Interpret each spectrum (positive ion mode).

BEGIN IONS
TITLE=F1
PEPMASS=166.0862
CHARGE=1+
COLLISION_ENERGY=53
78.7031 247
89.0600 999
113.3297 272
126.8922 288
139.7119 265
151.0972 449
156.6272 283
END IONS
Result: Ion formula probably C9H12NO2+. Some main peaks are unassigned, so the spectrum may be mixed. Elutes at 1389 s.

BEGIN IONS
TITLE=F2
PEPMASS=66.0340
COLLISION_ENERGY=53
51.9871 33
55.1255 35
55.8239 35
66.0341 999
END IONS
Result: Ion formula probably C4H4N+. This ion alone may not settle the call. Elutes at 1392 s.

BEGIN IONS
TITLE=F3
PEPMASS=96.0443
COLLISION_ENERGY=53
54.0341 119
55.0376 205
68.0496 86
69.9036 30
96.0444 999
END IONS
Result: Composition C5H6NO+; not identified further. The spectrum may be mixed. Elutes at 1437 s.

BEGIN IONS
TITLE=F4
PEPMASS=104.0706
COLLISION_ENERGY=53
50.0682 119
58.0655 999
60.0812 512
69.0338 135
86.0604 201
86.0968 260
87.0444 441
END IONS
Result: Likely formula C4H9NO2 ([M+H]+, ion C4H10NO2+). Estimated probability 0.86. The spectrum may be mixed. Elutes at 1463 s.

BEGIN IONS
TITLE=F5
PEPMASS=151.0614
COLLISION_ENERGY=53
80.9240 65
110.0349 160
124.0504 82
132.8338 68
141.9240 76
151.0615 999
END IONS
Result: Ion formula probably C6H7N4O+. Estimated probability 0.88. Elutes at 1473 s.

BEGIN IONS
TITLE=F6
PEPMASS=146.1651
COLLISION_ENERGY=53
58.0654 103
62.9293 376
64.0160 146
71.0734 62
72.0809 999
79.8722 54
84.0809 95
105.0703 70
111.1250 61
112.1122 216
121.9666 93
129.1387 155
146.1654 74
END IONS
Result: Likely spermidine, NCCCCNCCCN (C7H19N3, [M+H]+). Estimated probability 0.89. Elutes at 1492 s.
Chance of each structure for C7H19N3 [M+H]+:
- spermidine, NCCCCNCCCN (0.89)
- other (0.11)

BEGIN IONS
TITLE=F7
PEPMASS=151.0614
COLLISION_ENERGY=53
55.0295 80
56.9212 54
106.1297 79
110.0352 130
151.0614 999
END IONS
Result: Ion formula probably C6H7N4O+. Estimated probability 0.88. Elutes at 1495 s.

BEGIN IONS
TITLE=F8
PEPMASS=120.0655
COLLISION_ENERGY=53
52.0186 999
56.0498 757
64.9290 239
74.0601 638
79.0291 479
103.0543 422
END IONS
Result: Tentatively threonine, CC(O)C(N)C(=O)O or a related isomer (C4H9NO3, [M+H]+). Estimated probability 0.54. The spectrum may be mixed. Elutes at 1495 s.
Chance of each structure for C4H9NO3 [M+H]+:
- threonine, CC(O)C(N)C(=O)O (0.31)
- O=C(O)CNCCO (0.10)
- Homoserine, NC(CCO)C(=O)O (0.07)
- other (0.52)

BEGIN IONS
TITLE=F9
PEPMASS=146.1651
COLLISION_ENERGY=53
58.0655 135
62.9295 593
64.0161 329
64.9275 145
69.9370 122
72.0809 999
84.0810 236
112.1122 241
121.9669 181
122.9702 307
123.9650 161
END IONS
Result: Likely spermidine, NCCCCNCCCN (C7H19N3, [M+H]+). Some main peaks are unassigned, so the spectrum may be mixed. The spectrum may be mixed. Elutes at 1540 s.

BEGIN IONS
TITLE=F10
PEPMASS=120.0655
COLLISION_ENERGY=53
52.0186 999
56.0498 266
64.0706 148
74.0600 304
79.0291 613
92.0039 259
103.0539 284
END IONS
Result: Tentatively threonine, CC(O)C(N)C(=O)O or a related isomer (C4H9NO3, [M+H]+). Estimated probability 0.54. The spectrum may be mixed. Elutes at 1543 s.
Chance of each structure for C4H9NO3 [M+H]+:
- threonine, CC(O)C(N)C(=O)O (0.31)
- O=C(O)CNCCO (0.10)
- Homoserine, NC(CCO)C(=O)O (0.07)
- other (0.52)

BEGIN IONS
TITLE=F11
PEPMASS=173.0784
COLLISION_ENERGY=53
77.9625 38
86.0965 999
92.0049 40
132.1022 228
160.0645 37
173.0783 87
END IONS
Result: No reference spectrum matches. No formula scored well. Elutes at 1550 s.

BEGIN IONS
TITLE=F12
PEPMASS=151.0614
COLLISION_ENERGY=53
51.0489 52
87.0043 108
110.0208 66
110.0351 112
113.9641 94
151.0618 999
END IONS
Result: Ion formula probably C6H7N4O+. Elutes at 1585 s.

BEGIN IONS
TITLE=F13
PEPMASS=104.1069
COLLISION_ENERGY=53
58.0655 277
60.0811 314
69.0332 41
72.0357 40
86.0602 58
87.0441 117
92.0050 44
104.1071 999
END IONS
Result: Composition C5H14NO+; not identified further. This scan alone may not settle the call. Estimated probability 0.98. The spectrum may be mixed. Elutes at 1604 s.

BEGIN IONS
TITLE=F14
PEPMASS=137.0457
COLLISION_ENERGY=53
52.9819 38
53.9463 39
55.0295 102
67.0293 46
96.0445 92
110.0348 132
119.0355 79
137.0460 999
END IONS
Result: Likely Hypoxanthine, Oc1ncnc2nc[nH]c12 (C5H4N4O, [M+H]+). Estimated probability 0.73. Elutes at 1607 s.
Chance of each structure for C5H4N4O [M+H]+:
- Hypoxanthine, Oc1ncnc2nc[nH]c12 (0.73)
- Allopurinol, Oc1ncnc2n[nH]cc12 (0.05)
- other (0.22)

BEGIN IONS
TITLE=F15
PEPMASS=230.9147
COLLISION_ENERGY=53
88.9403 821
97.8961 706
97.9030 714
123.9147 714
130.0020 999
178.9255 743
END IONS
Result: Reads as inorganic or metal-containing ion. Estimated probability 0.65. Elutes at 1665 s.

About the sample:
Instrument: Thermo Q Exactive Orbitrap
Run type: pooled QC
Run details: material: Duodenum; chromatography: HILIC; Merck SeQuant ZIC-HILIC (150 x 2.1 mm, 5 µm)
Project: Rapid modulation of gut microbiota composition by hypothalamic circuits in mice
